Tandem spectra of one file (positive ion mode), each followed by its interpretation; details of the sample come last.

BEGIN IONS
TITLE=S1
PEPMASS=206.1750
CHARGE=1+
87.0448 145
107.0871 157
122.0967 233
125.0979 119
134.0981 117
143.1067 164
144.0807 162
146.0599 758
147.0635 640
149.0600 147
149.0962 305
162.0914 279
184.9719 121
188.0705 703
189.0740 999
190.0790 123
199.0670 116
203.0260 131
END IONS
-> Tentative composition C10H24NO3+. This scan alone may not settle the call. Much of the strong signal is not assigned to this ion. Retention time: 54 s.

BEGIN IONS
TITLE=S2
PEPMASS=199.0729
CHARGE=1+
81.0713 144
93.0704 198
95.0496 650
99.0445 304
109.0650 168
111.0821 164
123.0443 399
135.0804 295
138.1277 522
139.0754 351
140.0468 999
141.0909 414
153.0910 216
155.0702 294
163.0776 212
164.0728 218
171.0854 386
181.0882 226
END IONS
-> Ion formula C11H12NaO2+; adduct and structure open. This ion alone may not settle the call. Much of the strong signal is not assigned to this ion. Retention time: 57 s.

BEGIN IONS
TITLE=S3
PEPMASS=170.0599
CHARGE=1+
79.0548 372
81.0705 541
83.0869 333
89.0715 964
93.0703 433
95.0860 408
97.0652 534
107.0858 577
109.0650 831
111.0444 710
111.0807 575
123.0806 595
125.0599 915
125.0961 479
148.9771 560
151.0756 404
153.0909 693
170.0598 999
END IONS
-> Ion formula C11H8NO+; adduct and structure open. This ion alone may not settle the call. Much of the strong signal is not assigned to this ion. Retention time: 63 s.

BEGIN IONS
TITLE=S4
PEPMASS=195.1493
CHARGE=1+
89.0602 45
95.0496 15 C6H7O+ (C5H12N2 lost)
98.0604 42 C5H8NO+ (C6H11N lost)
109.0650 13 C7H9O+ (C4H10N2 lost)
123.0919 34
133.0859 13
137.0600 20
137.1071 55 C8H13N2+ (C3H6O lost)
138.0661 28
138.1151 196
139.1234 37 C8H15N2+ (C3H4O lost)
151.0756 11
152.1308 52
153.1385 12 C9H17N2+ (C2H2O lost)
172.9896 12
178.1227 13 C11H16NO+ (NH3 lost)
179.0693 12
195.1491 999 C11H19N2O+ precursor
END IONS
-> Ion formula C11H19N2O+; adduct and structure open. This scan alone may not settle the call. Confidence 0.97. Retention time: 45 s.

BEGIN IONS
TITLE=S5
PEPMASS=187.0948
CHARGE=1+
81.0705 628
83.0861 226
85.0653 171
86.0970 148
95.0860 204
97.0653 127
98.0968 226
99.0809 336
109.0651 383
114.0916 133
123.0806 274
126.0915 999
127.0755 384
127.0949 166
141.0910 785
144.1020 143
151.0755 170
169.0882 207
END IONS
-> Low-mass fragments fit 141.0910 C8H13O2+, 127.0755 C7H11O2+, 114.0916 C6H12NO+. Retention time: 51 s.

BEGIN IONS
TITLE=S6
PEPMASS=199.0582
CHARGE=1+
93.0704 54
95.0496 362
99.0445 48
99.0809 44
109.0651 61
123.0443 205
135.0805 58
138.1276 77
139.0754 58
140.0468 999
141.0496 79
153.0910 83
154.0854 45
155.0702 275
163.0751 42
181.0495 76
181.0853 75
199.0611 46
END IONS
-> Formula candidates: C7H12NaO5+, score 0.10. Low-mass fragments fit 155.0702 C8H11O3+. Retention time: 63 s.

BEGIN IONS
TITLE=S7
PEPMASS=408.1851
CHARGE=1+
85.0298 31
120.0819 25
136.0774 28
167.0702 999 C9H11O3+
168.0734 135
181.0881 31
193.0887 53
207.1106 53
211.0997 150 C14H13NO+•
212.1012 23
229.1069 106 C11H17O5+ (C6H13NO5 lost)
230.1110 22
303.0923 35
END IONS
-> Tentatively COc1cc(CC(O)CO)cc(OC)c1OC1OC(CO)C(O)C(O)C1O or a related isomer (C17H26O10, [M+NH4]+). Confidence 0.53. Retention time: 51 s.
Chance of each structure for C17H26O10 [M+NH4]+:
- COc1cc(CC(O)CO)cc(OC)c1OC1OC(CO)C(O)C(O)C1O, p=0.53
- Todatriol glucoside, COc1cc(CC(O)COC2OC(CO)C(O)C(O)C2O)cc(O)c1OC, p=0.10
- COc1cc(CC(O)COC2OC(CO)C(O)C(O)C2O)cc(OC)c1O, p=0.06
- other, p=0.31

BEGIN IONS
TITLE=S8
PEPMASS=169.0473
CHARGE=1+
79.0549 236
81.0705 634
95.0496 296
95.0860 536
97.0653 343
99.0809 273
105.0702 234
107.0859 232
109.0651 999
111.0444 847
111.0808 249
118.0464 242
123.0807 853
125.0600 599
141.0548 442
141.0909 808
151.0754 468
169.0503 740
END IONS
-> Low-mass fragments fit 97.0653 C6H9O+. Retention time: 56 s.

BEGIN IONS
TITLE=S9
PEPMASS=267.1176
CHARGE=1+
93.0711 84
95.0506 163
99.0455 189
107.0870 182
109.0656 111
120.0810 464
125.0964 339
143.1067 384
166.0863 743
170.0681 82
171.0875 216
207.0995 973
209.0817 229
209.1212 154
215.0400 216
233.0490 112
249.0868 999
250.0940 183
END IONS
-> Low-mass fragments fit 171.0875 C6H11N4O2+, 120.0810 C8H10N+. Possible markers: 120.0810 (phenylalanine immonium). Retention time: 62 s.

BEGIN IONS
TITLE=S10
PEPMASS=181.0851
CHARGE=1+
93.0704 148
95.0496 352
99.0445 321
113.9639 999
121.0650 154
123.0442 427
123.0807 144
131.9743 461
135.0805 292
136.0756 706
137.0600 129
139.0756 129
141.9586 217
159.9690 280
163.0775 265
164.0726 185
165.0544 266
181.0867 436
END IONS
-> Ion C10H13O3+, likely [M+H]+ of C10H12O3; structure open. Retention time: 48 s.

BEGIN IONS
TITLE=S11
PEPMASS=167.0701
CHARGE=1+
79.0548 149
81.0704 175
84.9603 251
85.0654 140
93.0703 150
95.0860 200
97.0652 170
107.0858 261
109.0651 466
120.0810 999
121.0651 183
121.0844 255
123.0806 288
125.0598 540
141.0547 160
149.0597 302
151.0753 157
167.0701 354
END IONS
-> Mass differences fit H2O to 149.0597, C2H2O to 125.0598, CH2O2 to 121.0651, C3H2O3 to 81.0704. Low-mass fragments fit 141.0547 C7H9O3+, 125.0598 C7H9O2+, 121.0651 C8H9O+, 109.0651 C7H9O+, 107.0858 C8H11+, 97.0652 C6H9O+, 95.0860 C7H11+, 93.0703 C7H9+, 85.0654 C5H9O+, 81.0704 C6H9+, 79.0548 C6H7+. Retention time: 61 s.

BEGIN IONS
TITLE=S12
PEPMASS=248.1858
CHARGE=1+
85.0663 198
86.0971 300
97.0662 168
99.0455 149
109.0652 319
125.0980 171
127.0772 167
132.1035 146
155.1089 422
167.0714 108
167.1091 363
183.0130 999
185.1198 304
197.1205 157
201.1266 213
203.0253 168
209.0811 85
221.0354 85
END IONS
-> Tentative composition C12H26NO4+. Much of the strong signal is not assigned to this ion. Retention time: 49 s.

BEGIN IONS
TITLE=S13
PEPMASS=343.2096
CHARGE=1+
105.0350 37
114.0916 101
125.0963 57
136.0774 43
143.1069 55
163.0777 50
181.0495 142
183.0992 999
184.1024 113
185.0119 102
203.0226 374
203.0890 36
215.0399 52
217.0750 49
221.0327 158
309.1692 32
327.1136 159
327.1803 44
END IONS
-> Tentative composition C16H32NaO6+. Retention time: 60 s.

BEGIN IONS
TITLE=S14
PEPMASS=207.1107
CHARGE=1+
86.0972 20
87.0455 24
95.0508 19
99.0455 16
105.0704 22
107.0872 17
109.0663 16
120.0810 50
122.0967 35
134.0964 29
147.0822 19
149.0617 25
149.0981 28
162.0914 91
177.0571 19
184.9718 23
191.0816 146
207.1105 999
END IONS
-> Ion formula C9H16N2NaO2+; adduct and structure open. This ion alone may not settle the call. Retention time: 47 s.

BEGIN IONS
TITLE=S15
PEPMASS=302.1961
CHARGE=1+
81.0705 62 C6H9+
84.0814 51 C5H10N+ tetrahydropyridinium (piperidine type)
86.0969 61 C5H12N+
102.0917 999 C5H12NO+
103.0950 63
123.0442 68 C7H7O2+ (C8H21NO3 lost)
123.1170 254 C9H15+ (C6H13NO5 lost)
124.1202 32
128.1070 42 C7H14NO+ (C8H14O4 lost)
137.0599 36
139.0392 35
145.0972 27
147.0439 30
151.0390 151 C8H7O3+ (C7H21NO2 lost)
159.1129 26
163.0386 23
165.0541 23
302.1959 744 C15H28NO5+ precursor
END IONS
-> Likely CC1(C)CC(OC(=O)CCC(=O)O)CC(C)(C)N1CCO (C15H27NO5, [M+H]+). Confidence 0.71. Retention time: 57 s.
Chance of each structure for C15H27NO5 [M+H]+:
- CC1(C)CC(OC(=O)CCC(=O)O)CC(C)(C)N1CCO, p=0.71
- other, p=0.29

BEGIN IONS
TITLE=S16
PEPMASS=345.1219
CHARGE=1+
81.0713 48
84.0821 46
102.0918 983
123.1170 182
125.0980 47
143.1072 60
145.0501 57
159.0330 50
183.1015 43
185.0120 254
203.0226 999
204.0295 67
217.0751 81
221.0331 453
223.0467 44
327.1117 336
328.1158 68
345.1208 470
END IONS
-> Formula candidates: C14H22N2O6P+, score 0.09. Mass differences fit H2O to 327.1117. Low-mass fragments fit 143.1072 C8H15O2+, 123.1170 C9H15+, 102.0918 C5H12NO+. Retention time: 57 s.

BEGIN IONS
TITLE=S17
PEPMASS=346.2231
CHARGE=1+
84.0822 52
86.0979 124
102.0918 999 C5H12NO+
103.0963 61
118.0866 78 C5H12NO2+
123.1170 178 C9H15+
132.1022 75 C6H14NO2+
144.0674 52
145.0517 52
151.0755 216 C9H11O2+ (C8H21NO4 lost)
171.0789 49
189.0878 82
211.0788 54
217.0854 78
241.0560 45
246.1341 78 C11H20NO5+ (C6H12O lost)
285.0463 58
346.2222 619 C17H32NO6+ precursor
END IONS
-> Ion C17H32NO6+, likely [M+H]+ of C17H31NO6; structure open. This scan alone may not settle the call. Confidence 0.91. Retention time: 49 s.
Chance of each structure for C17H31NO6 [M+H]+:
- CC1(C)CC(O)CC(C)(C)N1CCOC(=O)CCC(=O)OCCO (in silico), p=0.15
- COC(=O)CC(OCCN1C(C)(C)CC(O)CC1(C)C)C(=O)OC, p=0.04
- other, p=0.81

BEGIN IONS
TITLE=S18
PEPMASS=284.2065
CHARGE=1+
89.0602 514 C4H9O2+ (C8H21NO4 lost)
90.0638 30
133.0860 497 C6H13O3+ (C6H17NO3 lost)
134.0909 43
151.0968 45 C6H15O4+ (C6H15NO2 lost)
171.0877 55
177.1121 82
180.0929 24
195.1231 42 C8H19O5+ (C4H11NO lost)
199.0643 32
206.0731 56
217.0745 57
239.1154 34
239.1258 49
239.1487 999 C10H23O6+ (C2H7N lost)
240.1524 134
245.0694 48
END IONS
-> Ion C12H30NO6+, likely [M+NH4]+ of C12H26O6; structure open. This scan alone may not settle the call. Confidence 0.79. Retention time: 58 s.

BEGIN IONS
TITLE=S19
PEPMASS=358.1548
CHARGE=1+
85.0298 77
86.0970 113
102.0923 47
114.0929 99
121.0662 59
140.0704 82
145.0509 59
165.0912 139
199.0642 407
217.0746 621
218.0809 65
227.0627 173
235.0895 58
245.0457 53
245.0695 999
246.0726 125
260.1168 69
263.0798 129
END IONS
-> Low-mass fragments fit 145.0509 C7H5N4+, 86.0970 C5H12N+. Retention time: 62 s.

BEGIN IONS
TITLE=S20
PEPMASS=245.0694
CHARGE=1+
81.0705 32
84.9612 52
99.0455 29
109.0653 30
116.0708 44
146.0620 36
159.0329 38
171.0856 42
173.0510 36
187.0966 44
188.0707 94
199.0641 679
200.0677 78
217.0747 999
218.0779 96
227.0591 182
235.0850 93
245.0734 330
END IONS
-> Reads as metal adduct ion. Confidence 0.85. Retention time: 61 s.

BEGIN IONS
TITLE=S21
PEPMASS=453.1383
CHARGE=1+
85.0299 31
123.0443 534 C7H7O2+
124.0478 42
139.0389 999 C7H7O3+
140.0424 87
140.0702 27
147.0441 145 C9H7O2+
151.0388 40
161.0613 25
163.0408 34
165.0546 213 C9H9O3+
169.0517 30
188.0704 61
207.0650 69 C11H11O4+
273.0812 25
291.0861 299 C15H15O6+ (C6H10O5 lost)
292.0892 67
END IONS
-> Tentatively Catechin 7-O-glucopyranoside, OCC1OC(Oc2cc(O)c3c(c2)OC(c2ccc(O)c(O)c2)C(O)C3)C(O)C(O)C1O or a related isomer (C21H24O11, [M+H]+). Class: Flavonoids. Confidence 0.50. Retention time: 61 s.
Chance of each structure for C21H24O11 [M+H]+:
- Catechin 7-O-glucopyranoside, OCC1OC(Oc2cc(O)c3c(c2)OC(c2ccc(O)c(O)c2)C(O)C3)C(O)C(O)C1O, p=0.50
- Catechin-5-O-glucoside, OCC1OC(Oc2cc(O)cc3c2CC(O)C(c2ccc(O)c(O)c2)O3)C(O)C(O)C1O, p=0.17
- Catechin 4'-O-glucopyranoside, OCC1OC(Oc2ccc(C3Oc4cc(O)cc(O)c4CC3O)cc2O)C(O)C(O)C1O, p=0.07
- Catechin 3'-glucoside, OCC1OC(Oc2cc(C3Oc4cc(O)cc(O)c4CC3O)ccc2O)C(O)C(O)C1O, p=0.05
- other, p=0.21

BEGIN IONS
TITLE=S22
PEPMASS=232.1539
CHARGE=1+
81.0705 69 C6H9+ (C5H13NO4 lost)
85.0289 425 C4H5O2+ (C7H17NO2 lost)
85.0410 66
86.0970 999 C5H12N+ (C6H10O4 lost)
87.1012 137
94.0666 136
95.0507 68
95.0608 93
132.0292 96 C4H6NO4+ (C7H16 lost)
132.1037 164
173.0831 77
181.0885 64
186.1487 74 C10H20NO2+ (CH2O2 lost)
187.1470 62
188.1208 214
199.0995 83
215.0587 102
232.1543 178 C11H22NO4+ precursor
END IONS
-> Ion formula C11H22NO4+; adduct and structure open. This scan alone may not settle the call. Confidence 0.98. Retention time: 45 s.

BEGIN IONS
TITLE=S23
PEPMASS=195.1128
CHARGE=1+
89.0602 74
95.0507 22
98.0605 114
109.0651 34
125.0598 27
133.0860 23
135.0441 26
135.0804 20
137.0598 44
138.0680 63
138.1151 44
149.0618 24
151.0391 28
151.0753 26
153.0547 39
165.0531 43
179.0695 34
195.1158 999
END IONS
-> Possibly a dimer of the ion at 98.0605. Formula candidates: C10H15N2O2+, score 0.46. Low-mass fragments fit 125.0598 C7H9O2+, 109.0651 C7H9O+, 98.0605 C5H8NO+, 89.0602 C4H9O2+. Possible markers: 89.0602 (polyethylene glycol unit). Retention time: 52 s.

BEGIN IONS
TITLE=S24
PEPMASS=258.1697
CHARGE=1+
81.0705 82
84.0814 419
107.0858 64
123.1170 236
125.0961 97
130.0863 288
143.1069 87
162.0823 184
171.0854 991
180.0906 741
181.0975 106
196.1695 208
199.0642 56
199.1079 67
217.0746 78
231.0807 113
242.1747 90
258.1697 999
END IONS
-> Tentative composition C13H24NO4+. Retention time: 59 s.

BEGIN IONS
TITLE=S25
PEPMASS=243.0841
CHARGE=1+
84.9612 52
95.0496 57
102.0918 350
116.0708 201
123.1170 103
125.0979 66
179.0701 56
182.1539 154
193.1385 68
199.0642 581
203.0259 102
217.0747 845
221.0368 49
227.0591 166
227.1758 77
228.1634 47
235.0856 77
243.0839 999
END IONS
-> Ion formula C9H16NaO6+; adduct and structure open. This ion alone may not settle the call. Much of the strong signal is not assigned to this ion. Retention time: 56 s.

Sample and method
Listed for the study as a whole: Homo sapiens, environmental samples
Mass spectrometer: Orbitrap (Q-Exactive)
Preparation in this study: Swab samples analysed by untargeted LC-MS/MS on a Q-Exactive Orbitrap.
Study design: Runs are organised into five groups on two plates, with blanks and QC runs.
Run details: material: swab
